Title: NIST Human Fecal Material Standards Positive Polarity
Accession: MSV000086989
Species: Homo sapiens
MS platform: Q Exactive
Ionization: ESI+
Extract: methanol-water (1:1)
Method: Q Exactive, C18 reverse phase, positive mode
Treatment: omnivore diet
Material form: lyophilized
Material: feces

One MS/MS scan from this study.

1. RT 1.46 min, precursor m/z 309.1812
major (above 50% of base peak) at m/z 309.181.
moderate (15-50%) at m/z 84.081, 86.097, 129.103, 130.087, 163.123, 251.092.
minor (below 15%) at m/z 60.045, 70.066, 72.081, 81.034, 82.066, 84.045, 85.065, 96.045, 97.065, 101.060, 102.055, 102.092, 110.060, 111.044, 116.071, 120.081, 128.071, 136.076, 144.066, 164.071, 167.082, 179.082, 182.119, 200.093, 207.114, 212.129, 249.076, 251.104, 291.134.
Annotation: Ion formula C16H25N2O4+; adduct and structure open. A better scan would help confirm this. Estimated probability 0.90.
Peak assignments: 60.045 = C2H6NO+; 70.066 = C4H8N+; 72.081 = C4H10N+; 81.034 = C5H5O+; 82.066 = C5H8N+; 84.045 = C4H6NO+; 84.081 = C5H10N+; 85.065 = C5H9O+; 86.097 = C5H12N+; 96.045 = C5H6NO+; 97.065 = C6H9O+; 101.060 = C5H9O2+; 102.055 = C4H8NO2+; 102.092 = C5H12NO+; 110.060 = C6H8NO+; 111.044 = C6H7O2+; 116.071 = C5H10NO2+; 120.081 = C8H10N+; 128.071 = C6H10NO2+; 129.103 = C6H13N2O+; 130.087 = C6H12NO2+; 136.076 = C8H10NO+; 144.066 = C6H10NO3+; 163.123 = C10H15N2+; 164.071 = C9H10NO2+; 167.082 = C8H11N2O2+; 179.082 = C9H11N2O2+; 182.119 = C10H16NO2+; 200.093 = C9H14NO4+; 207.114 = C11H15N2O2+; 212.129 = C11H18NO3+; 251.104 = C12H15N2O4+; 309.181 = C16H25N2O4+ precursor
